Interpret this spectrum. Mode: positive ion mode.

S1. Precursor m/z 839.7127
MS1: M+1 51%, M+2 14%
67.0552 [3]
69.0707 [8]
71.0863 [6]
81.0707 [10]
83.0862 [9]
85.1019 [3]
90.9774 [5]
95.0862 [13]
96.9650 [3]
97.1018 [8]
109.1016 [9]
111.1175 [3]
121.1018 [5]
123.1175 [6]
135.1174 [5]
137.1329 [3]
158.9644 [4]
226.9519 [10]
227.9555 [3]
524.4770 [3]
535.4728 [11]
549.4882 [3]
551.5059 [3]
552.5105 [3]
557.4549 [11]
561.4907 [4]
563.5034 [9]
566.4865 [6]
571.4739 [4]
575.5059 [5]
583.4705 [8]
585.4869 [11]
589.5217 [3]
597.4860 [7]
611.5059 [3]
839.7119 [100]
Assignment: C52H96NaO6+; most likely C52H96O6 as [M+Na]+. No structure assigned. Class: Glycerolipids. Retention 20.1 min. Collision energy 27.5.
Peaks:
67.0552 C5H7+
69.0707 C5H9+
71.0863 C5H11+
81.0707 C6H9+
83.0862 C6H11+
85.1019 C6H13+
95.0862 C7H11+
97.1018 C7H13+
109.1016 C8H13+
111.1175 C8H15+
121.1018 C9H13+
123.1175 C9H15+
135.1174 C10H15+
137.1329 C10H17+
551.5059 C35H67O4+
557.4549 C34H62NaO4+
561.4907 C36H65O4+
563.5034 C34H68NaO4+
571.4739 C37H63O4+
575.5059 C37H67O4+
583.4705 C36H64NaO4+
585.4869 C36H66NaO4+
589.5217 C38H69O4+
597.4860 C37H66NaO4+
839.7119 precursor

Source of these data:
Source: Homo sapiens
Mass spectrometer: Thermo Q Exactive Orbitrap
Clinical group: healthy
Extract: acetonitrile phase (polar lipids)
Material: adipose tissue
Sample metadata: sample source: Abdominal WAT; chromatography: Reversed phase; Thermo Accucore C18 (150 x 2.1mm,2.6um); extraction phase: ACN
Title: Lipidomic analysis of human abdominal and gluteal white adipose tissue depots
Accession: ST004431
